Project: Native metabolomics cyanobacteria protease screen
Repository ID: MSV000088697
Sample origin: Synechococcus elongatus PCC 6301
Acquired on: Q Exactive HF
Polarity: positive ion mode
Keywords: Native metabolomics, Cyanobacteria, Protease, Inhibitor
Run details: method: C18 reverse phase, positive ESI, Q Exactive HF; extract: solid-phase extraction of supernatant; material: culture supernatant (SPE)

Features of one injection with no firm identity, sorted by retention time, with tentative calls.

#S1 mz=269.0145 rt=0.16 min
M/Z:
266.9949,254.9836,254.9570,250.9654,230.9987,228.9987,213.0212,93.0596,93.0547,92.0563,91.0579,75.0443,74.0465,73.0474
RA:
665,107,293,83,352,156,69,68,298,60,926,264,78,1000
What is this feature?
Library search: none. No formula scored well.

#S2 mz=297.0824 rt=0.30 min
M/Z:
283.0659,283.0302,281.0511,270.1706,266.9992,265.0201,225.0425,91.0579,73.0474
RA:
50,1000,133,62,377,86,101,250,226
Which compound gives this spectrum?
Probably not a sample metabolite as such: iron adduct ion, FeC10H25O4S+. Confidence 0.68.

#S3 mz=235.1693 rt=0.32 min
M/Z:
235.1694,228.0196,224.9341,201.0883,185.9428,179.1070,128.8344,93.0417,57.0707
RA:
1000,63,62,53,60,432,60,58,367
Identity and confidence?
[M+H]+ of C15H22O2; best candidate, uncertain: 3,5-Ditert-butyl-4-hydroxybenzaldehyde, CC(C)(C)c1cc(C=O)cc(C(C)(C)C)c1O. Confidence 0.54.
Peak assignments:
57.0707 C4H9+
179.1070 C11H15O2+ loss of C4H8
235.1694 C15H23O2+ (precursor)
Structure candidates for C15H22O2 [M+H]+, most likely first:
3,5-Ditert-butyl-4-hydroxybenzaldehyde, CC(C)(C)c1cc(C=O)cc(C(C)(C)C)c1O (0.54)
3,5-Di-tert-butylsalicylaldehyde, CC(C)(C)c1cc(C=O)c(O)c(C(C)(C)C)c1 (0.09)
none of these (0.37)

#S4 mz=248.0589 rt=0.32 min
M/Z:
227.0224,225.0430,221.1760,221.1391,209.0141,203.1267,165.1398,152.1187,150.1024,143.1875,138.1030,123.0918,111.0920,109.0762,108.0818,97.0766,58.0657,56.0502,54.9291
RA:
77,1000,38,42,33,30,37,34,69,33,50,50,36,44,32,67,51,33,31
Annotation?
Reads as siloxane background ion. Confidence 0.95.

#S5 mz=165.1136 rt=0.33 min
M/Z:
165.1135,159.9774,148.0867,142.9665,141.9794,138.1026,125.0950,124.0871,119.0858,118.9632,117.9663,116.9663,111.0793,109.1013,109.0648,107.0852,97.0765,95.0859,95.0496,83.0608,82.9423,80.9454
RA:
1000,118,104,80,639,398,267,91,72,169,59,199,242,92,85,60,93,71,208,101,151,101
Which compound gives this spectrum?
Tentative composition C8H13N4+.

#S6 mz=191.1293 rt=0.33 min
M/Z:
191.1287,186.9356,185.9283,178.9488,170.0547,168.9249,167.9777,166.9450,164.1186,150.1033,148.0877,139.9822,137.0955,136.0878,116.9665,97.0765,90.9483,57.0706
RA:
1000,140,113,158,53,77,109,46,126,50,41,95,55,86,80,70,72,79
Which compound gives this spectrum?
Tentative composition C10H15N4+. The call may need more than this one scan.

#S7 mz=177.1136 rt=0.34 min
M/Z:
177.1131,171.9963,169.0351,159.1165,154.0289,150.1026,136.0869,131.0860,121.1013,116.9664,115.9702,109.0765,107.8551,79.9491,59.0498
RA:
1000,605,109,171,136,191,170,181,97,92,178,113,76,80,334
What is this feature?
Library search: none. No formula scored well. Precursor loses HCN to 150.1026. Small ions: 150.1026 C8H12N3+, 136.0869 C7H10N3+, 131.0860 C10H11+, 121.1013 C9H13+, 109.0765 C6H9N2+, 59.0498 C3H7O+.

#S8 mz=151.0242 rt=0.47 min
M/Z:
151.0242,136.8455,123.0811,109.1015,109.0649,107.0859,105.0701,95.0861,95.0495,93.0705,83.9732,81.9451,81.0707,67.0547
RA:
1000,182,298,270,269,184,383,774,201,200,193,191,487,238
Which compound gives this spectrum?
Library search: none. No formula scored well.

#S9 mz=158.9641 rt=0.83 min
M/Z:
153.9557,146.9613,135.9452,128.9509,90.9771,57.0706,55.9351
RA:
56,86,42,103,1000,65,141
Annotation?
Reads as inorganic or metal-containing ion. Confidence 0.80.

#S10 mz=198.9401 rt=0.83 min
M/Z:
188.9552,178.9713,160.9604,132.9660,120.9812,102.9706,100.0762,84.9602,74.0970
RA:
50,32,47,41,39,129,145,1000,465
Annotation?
Reads as inorganic or metal-containing ion. A better scan would help confirm this. Confidence 0.78.

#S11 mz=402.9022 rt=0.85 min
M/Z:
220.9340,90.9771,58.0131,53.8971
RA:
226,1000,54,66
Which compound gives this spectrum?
Reads as inorganic or metal-containing ion. Confidence 0.65.

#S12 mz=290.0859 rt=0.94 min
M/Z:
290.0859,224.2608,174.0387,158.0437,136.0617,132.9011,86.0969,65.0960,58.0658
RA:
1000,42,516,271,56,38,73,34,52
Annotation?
[M+Na]+ of C10H13N5O4, probably Adenosine, Nc1ncnc2c1ncn2C1OC(CO)C(O)C1O. Likely class: Purine nucleosides. Confidence 0.73.
Peak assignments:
58.0658 C3H8N+
158.0437 C5H5N5Na+
174.0387 C5H5N5NaO+
290.0859 C10H13N5NaO4+ (precursor)
Structure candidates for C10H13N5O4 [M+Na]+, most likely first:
Adenosine, Nc1ncnc2c1ncn2C1OC(CO)C(O)C1O (0.73)
2'-Deoxyguanosine, N=c1nc(O)c2ncn(C3CC(O)C(CO)O3)c2[nH]1 (0.06)
none of these (0.21)

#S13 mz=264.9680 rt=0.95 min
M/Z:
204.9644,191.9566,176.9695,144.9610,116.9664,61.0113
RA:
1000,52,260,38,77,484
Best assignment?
Reads as inorganic or metal-containing ion. Confidence 0.80.

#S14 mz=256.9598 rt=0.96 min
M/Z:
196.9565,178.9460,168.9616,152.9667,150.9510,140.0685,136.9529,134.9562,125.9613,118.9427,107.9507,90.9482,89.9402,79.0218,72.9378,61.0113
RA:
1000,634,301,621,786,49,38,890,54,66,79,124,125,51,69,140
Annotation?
Reads as inorganic or metal-containing ion. Confidence 0.80.

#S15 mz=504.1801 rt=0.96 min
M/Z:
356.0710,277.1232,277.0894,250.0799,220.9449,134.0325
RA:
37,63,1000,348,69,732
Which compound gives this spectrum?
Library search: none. Ranked ion formulas (unconfirmed): C24H30N3O7S+ (76% of fragment height).

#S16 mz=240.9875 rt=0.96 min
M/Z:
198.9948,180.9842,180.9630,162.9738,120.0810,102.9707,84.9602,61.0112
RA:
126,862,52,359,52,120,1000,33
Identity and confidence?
Tentative composition C7H7NaO6P+. Another ion of the same compound would help confirm this. Some main peaks are unassigned, so the spectrum may be mixed.

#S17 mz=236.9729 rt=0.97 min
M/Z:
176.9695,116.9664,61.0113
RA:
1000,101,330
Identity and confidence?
Reads as inorganic or metal-containing ion. Confidence 0.80.

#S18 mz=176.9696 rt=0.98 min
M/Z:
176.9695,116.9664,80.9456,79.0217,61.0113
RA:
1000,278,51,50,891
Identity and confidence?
Reads as inorganic or metal-containing ion. Confidence 0.80.

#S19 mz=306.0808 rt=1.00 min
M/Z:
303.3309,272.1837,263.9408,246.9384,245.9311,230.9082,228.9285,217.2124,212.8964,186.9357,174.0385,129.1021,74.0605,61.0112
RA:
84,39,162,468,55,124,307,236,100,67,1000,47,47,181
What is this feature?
Tentative composition C10H13N5NaO5+. Another ion of the same compound would help confirm this. Some main peaks are unassigned, so the spectrum may be mixed.

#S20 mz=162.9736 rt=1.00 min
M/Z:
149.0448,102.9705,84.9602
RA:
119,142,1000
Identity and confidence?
Reads as inorganic or metal-containing ion. Confidence 0.80.

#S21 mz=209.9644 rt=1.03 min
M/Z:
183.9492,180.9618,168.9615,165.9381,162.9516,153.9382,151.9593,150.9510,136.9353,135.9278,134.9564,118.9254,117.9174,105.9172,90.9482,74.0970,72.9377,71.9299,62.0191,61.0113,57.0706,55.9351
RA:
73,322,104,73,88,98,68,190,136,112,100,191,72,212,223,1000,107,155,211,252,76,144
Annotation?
Reads as inorganic or metal-containing ion. Confidence 0.80.

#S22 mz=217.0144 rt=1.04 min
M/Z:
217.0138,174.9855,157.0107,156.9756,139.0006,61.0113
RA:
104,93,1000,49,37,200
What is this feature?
Tentative composition C6H10NaO5S+. The call may need more than this one scan. Confidence 0.67.
Peak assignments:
61.0113 C2H5S+
157.0107 C4H6NaO5+ loss of C2H4S
217.0138 C6H10NaO5S+ (precursor)
